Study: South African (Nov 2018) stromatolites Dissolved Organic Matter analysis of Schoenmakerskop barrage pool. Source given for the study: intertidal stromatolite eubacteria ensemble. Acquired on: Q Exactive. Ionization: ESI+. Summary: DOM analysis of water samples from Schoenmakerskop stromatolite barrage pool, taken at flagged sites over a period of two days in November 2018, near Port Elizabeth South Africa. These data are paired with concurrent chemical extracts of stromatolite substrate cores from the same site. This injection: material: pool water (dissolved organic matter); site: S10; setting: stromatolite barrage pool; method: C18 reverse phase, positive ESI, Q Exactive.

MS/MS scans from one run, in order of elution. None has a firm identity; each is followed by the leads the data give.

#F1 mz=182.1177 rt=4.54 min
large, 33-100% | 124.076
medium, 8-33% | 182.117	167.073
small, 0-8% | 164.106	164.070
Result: C10H16NO2+; most likely C10H15NO2 as [M+H]+. No structure assigned.
Assigned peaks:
- m/z 124.076 C7H10NO+ (loss of C3H6O)
- m/z 164.106 C10H14NO+ (loss of H2O)
- m/z 182.117 C10H16NO2+ precursor

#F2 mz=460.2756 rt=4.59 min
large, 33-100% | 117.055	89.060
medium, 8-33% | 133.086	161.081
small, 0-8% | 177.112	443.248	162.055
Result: [M+NH4]+ of C19H38O11, probably COC(=O)COCCOCCOCCOCCOCCOCCOCCOCCO. Likely class: Carboxylic acids and derivatives.
Assigned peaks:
- m/z 89.060 C4H9O2+
- m/z 117.055 C5H9O3+
- m/z 133.086 C6H13O3+
- m/z 161.081 C7H13O4+
- m/z 162.055 C9H8NO2+
- m/z 177.112 C8H17O4+
- m/z 443.248 C19H39O11+ (loss of NH3)
Structure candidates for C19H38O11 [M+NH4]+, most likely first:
- COC(=O)COCCOCCOCCOCCOCCOCCOCCOCCO, p=74%
- O=C(O)CCOCCOCCOCCOCCOCCOCCOCCOCCO, p=5%
- none of these, p=21%

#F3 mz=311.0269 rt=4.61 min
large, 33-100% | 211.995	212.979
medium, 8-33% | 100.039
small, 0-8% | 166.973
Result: Tentative formulas, best first: C11H11N4O3S2+, score 0.85. The first would be C11H10N4O3S2 as [M+H]+. Assuming C11H11N4O3S2+: fragments: 212.979 C7H5N2O2S2+, 211.995 C7H6N3OS2+, 100.039 C4H6NO2+. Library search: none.
